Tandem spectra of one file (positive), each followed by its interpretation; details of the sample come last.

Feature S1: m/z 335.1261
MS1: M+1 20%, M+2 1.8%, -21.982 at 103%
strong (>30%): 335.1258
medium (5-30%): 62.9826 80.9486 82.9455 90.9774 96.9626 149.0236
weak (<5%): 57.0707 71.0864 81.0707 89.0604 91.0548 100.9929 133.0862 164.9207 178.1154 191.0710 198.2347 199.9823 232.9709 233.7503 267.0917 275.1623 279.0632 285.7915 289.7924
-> The ion is C19H20NaO4+. Another ion of the same compound would help confirm this. RT = 26.2 min Energy setting: 27.5.

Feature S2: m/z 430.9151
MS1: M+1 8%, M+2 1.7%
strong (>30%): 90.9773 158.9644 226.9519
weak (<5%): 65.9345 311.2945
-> Probably not a sample metabolite as such: salt cluster ion, C6H6O12Na7+. (p = 0.84). RT = 26.2 min Energy setting: 27.5.

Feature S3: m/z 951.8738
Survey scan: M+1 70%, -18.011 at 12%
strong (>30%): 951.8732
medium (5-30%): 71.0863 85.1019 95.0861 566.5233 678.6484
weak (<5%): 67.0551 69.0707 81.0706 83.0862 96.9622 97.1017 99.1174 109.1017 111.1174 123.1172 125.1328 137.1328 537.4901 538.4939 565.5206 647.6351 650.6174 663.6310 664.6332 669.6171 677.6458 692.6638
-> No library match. No formula scored well. By mass alone: 125.1328 C9H17+, 111.1174 C8H15+, 109.1017 C8H13+, 99.1174 C7H15+, 97.1017 C7H13+, 95.0861 C7H11+, 85.1019 C6H13+, 83.0862 C6H11+, 81.0706 C6H9+, 71.0863 C5H11+, 69.0707 C5H9+, 67.0551 C5H7+. RT = 25.9 min Energy setting: 27.5.

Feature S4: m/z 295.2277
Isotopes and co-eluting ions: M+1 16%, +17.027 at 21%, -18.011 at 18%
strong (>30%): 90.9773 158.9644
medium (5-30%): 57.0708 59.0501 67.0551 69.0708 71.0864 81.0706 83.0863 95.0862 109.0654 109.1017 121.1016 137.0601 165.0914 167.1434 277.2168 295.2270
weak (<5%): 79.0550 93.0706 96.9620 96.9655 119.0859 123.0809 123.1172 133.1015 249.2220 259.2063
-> C18H31O3+; most likely C18H30O3 as [M+H]+. No structure assigned. Some main peaks are unassigned, so the spectrum may be mixed. RT = 26.1 min Energy setting: 27.5.

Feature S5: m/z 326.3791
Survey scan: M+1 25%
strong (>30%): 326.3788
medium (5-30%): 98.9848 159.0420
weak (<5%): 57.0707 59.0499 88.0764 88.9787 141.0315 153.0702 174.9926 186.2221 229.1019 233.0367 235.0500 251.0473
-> Best ion formula, uncertain: C22H48N+. RT = 26.0 min Energy setting: 27.5.

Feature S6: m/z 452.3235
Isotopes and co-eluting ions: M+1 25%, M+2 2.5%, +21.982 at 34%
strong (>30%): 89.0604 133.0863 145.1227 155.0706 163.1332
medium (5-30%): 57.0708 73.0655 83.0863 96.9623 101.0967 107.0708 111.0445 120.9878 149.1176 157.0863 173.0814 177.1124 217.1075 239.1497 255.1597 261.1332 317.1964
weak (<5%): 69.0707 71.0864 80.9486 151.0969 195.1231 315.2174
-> [M+NH4]+ of C22H42O8, probably Bis[2-(2-butoxyethoxy)ethyl] hexandioate, CCCCOCCOCCOC(=O)CCCCC(=O)OCCOCCOCCCC. (p = 0.72). RT = 26.1 min Energy setting: 27.5.
Chance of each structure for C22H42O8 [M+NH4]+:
- Bis[2-(2-butoxyethoxy)ethyl] hexandioate, CCCCOCCOCCOC(=O)CCCCC(=O)OCCOCCOCCCC: 0.72
- none of these: 0.28
Peaks:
- 57.0708 C4H9+ (piece *CCCC)
- 69.0707 C5H9+
- 71.0864 C5H11+
- 73.0655 C4H9O+ (piece *OCCCC)
- 83.0863 C6H11+
- 89.0604 C4H9O2+
- 101.0967 C6H13O+ (piece *CCOCCCC)
- 107.0708 C4H11O3+
- 111.0445 C6H7O2+
- 133.0863 C6H13O3+
- 145.1227 C8H17O2+ (piece *CCOCCOCCCC)
- 151.0969 C6H15O4+
- 155.0706 C8H11O3+
- 157.0863 C8H13O3+
- 163.1332 C8H19O3+ (piece *OCCOCCOCCCC)
- 173.0814 C8H13O4+
- 177.1124 C8H17O4+
- 195.1231 C8H19O5+
- 217.1075 C10H17O5+
- 239.1497 C10H23O6+

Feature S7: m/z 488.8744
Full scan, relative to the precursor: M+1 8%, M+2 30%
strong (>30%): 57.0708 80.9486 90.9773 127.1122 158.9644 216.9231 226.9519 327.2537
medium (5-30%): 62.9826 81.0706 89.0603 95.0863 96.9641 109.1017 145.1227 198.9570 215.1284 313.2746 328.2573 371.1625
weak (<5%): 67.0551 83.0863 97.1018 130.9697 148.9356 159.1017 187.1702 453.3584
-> Likely inorganic or metal-containing ion. (p = 0.80). RT = 26.1 min Energy setting: 27.5.

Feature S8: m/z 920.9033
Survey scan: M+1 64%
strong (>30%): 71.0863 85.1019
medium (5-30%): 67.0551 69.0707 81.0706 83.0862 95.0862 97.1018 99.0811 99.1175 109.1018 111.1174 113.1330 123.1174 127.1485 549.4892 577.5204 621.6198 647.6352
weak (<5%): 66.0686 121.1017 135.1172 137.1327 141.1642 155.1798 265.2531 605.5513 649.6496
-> Best ion formula, uncertain: C59H118NO5+. RT = 26.0 min Energy setting: 27.5.
Peaks:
- 67.0551 C5H7+
- 69.0707 C5H9+
- 71.0863 C5H11+
- 81.0706 C6H9+
- 83.0862 C6H11+
- 85.1019 C6H13+
- 95.0862 C7H11+
- 97.1018 C7H13+
- 99.0811 C6H11O+
- 99.1175 C7H15+
- 109.1018 C8H13+
- 111.1174 C8H15+
- 113.1330 C8H17+
- 127.1485 C9H19+
- 141.1642 C10H21+
- 155.1798 C11H23+
- 621.6198 C41H81O3+
- 647.6352 C43H83O3+

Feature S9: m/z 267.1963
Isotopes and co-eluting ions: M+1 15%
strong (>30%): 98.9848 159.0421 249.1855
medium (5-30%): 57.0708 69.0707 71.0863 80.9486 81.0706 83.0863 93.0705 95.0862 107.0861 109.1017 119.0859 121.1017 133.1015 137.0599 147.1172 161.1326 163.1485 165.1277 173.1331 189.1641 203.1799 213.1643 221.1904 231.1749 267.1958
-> The ion is C16H27O3+. (p = 0.96). RT = 26.1 min Energy setting: 27.5.
Peaks:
- 57.0708 C4H9+
- 69.0707 C5H9+ (C11H18O3 lost)
- 71.0863 C5H11+ (C11H16O3 lost)
- 81.0706 C6H9+ (C10H18O3 lost)
- 83.0863 C6H11+ (C10H16O3 lost)
- 93.0705 C7H9+ (C9H18O3 lost)
- 95.0862 C7H11+ (C9H16O3 lost)
- 107.0861 C8H11+ (C8H16O3 lost)
- 109.1017 C8H13+ (C8H14O3 lost)
- 119.0859 C9H11+ (C7H16O3 lost)
- 133.1015 C10H13+ (C6H14O3 lost)
- 137.0599 C8H9O2+ (C8H18O lost)
- 147.1172 C11H15+ (C5H12O3 lost)
- 161.1326 C12H17+ (C4H10O3 lost)
- 163.1485 C12H19+ (C4H8O3 lost)
- 165.1277 C11H17O+ (C5H10O2 lost)
- 173.1331 C13H17+ (C3H10O3 lost)
- 189.1641 C14H21+ (C2H6O3 lost)
- 203.1799 C15H23+ (CH2O2 + H2O lost)
- 213.1643 C16H21+ (3 H2O lost)
- 221.1904 C15H25O+ (CH2O2 lost)
- 231.1749 C16H23O+ (2 H2O lost)
- 249.1855 C16H25O2+ (H2O lost)
- 267.1958 C16H27O3+ precursor

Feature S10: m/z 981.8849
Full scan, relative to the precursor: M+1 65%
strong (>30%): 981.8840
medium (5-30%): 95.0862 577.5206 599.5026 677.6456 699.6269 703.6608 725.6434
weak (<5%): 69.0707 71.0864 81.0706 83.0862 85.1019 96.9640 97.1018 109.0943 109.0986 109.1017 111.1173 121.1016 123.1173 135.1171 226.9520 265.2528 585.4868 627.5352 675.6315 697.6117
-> Best ion formula, uncertain: C62H118NaO6+. (p = 0.65). RT = 26.0 min Energy setting: 27.5.
Peaks:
- 69.0707 C5H9+
- 71.0864 C5H11+
- 81.0706 C6H9+
- 83.0862 C6H11+
- 85.1019 C6H13+
- 95.0862 C7H11+
- 97.1018 C7H13+
- 109.1017 C8H13+
- 111.1173 C8H15+
- 585.4868 C36H66NaO4+
- 599.5026 C37H68NaO4+
- 627.5352 C39H72NaO4+
- 697.6117 C44H82NaO4+
- 725.6434 C46H86NaO4+
- 981.8840 C62H118NaO6+ precursor

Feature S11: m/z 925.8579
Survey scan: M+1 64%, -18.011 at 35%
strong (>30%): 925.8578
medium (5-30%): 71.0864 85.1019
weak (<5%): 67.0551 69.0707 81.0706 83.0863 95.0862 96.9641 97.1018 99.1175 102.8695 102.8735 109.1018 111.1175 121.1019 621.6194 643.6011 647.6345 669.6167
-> Best ion formula, uncertain: C59H114NaO5+. (p = 0.78). RT = 26.0 min Energy setting: 27.5.
Peaks:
- 67.0551 C5H7+
- 69.0707 C5H9+
- 71.0864 C5H11+
- 81.0706 C6H9+
- 83.0863 C6H11+
- 85.1019 C6H13+
- 95.0862 C7H11+
- 97.1018 C7H13+
- 99.1175 C7H15+
- 109.1018 C8H13+
- 111.1175 C8H15+
- 621.6194 C41H81O3+
- 643.6011 C41H80NaO3+
- 669.6167 C43H82NaO3+
- 925.8578 C59H114NaO5+ precursor

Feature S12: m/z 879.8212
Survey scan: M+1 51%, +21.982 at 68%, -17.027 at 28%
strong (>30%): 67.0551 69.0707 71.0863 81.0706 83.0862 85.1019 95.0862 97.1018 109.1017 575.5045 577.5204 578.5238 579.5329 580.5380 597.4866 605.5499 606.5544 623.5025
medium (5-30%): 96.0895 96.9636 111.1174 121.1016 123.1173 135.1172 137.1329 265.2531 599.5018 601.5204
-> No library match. No formula scored well. By mass alone: 111.1174 C8H15+, 109.1017 C8H13+, 97.1018 C7H13+, 95.0862 C7H11+, 85.1019 C6H13+, 83.0862 C6H11+, 81.0706 C6H9+, 71.0863 C5H11+, 69.0707 C5H9+, 67.0551 C5H7+. RT = 26.0 min Energy setting: 27.5.

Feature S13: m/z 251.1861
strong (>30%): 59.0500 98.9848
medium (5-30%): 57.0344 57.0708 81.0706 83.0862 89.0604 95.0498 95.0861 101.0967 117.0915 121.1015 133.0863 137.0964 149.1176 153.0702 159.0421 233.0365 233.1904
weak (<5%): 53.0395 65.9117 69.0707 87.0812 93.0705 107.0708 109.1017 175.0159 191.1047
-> C12H27O5+; most likely C12H26O5 as [M+H]+. No structure assigned. The spectrum may be mixed. RT = 25.9 min Energy setting: 27.5.

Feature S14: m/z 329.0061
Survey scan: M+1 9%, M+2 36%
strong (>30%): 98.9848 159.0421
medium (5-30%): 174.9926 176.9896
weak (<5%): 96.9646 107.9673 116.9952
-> Best ion formula, uncertain: C9H19Cl3O4P+. The selected precursor is its M+2 isotope peak. RT = 26.0 min Energy setting: 27.5.

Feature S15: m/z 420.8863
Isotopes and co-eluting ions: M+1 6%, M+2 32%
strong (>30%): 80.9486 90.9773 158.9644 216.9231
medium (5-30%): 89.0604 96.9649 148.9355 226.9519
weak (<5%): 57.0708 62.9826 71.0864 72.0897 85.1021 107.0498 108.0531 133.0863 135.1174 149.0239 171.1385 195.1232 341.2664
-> Likely inorganic or metal-containing ion. (p = 0.80). RT = 25.9 min Energy setting: 27.5.

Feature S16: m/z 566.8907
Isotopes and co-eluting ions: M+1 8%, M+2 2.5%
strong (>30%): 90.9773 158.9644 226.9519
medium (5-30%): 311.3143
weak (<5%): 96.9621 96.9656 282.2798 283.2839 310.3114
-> Probably not a sample metabolite as such: salt cluster ion, C8O8F12Na5+. (p = 0.82). RT = 26.2 min Energy setting: 27.5.

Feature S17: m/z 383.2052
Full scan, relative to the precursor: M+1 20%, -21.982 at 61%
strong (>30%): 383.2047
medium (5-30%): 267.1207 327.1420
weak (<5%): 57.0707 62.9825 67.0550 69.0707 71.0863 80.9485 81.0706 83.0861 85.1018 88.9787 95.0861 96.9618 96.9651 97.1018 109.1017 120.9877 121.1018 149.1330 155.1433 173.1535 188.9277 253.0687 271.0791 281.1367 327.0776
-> [M+Na]+ of C18H32O7, probably Tributyl citrate, CCCCOC(=O)CC(O)(CC(=O)OCCCC)C(=O)OCCCC. (p = 0.84). RT = 26.1 min Energy setting: 27.5.
Chance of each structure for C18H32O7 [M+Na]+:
- Tributyl citrate, CCCCOC(=O)CC(O)(CC(=O)OCCCC)C(=O)OCCCC: 0.84
- tris(2-methylpropyl) 2-hydroxypropane-1,2,3-tricarboxylate, CC(C)COC(=O)CC(O)(CC(=O)OCC(C)C)C(=O)OCC(C)C: 0.06
- none of these: 0.10
Peaks:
- 57.0707 C4H9+ (piece *CCCC)
- 67.0550 C5H7+
- 69.0707 C5H9+
- 71.0863 C5H11+
- 81.0706 C6H9+
- 83.0861 C6H11+
- 85.1018 C6H13+
- 95.0861 C7H11+
- 97.1018 C7H13+
- 109.1017 C8H13+
- 155.1433 C10H19O+
- 173.1535 C10H21O2+
- 267.1207 C12H20NaO5+ (C6H12O2 lost)
- 281.1367 C13H22NaO5+ (C5H10O2 lost)
- 327.1420 C14H24NaO7+ (C4H8 lost)
- 383.2047 C18H32NaO7+ precursor

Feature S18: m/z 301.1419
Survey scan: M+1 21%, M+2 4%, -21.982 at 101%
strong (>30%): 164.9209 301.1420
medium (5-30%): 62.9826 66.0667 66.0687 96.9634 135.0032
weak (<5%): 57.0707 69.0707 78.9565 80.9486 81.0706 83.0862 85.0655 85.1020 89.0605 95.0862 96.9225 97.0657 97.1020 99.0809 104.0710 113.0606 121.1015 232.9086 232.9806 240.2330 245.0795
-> Best ion formula, uncertain: C16H22NaO4+. This scan alone may not settle the call. RT = 25.9 min Energy setting: 27.5.

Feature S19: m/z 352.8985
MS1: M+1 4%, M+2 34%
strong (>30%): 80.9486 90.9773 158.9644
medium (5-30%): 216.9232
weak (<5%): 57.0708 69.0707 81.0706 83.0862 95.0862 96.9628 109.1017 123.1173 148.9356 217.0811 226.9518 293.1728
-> Likely inorganic or metal-containing ion. (p = 0.80). RT = 25.9 min Energy setting: 27.5.

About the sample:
Species: Homo sapiens
MS platform: Thermo Q Exactive Orbitrap
Study design: Lipid composition of human white adipose tissue from abdominal and gluteal depots was compared in paired samples from healthy donors. Lipids were separated by three-phase extraction into neutral (hexane) and polar (acetonitrile) phases and analysed by LC-MS/MS.
Sample metadata: extract: hexane phase (neutral lipids); material: adipose tissue; clinical group: healthy; extraction phase: HEX; chromatography: Reversed phase; Thermo Accucore C18 (150 x 2.1mm,2.6um)
Data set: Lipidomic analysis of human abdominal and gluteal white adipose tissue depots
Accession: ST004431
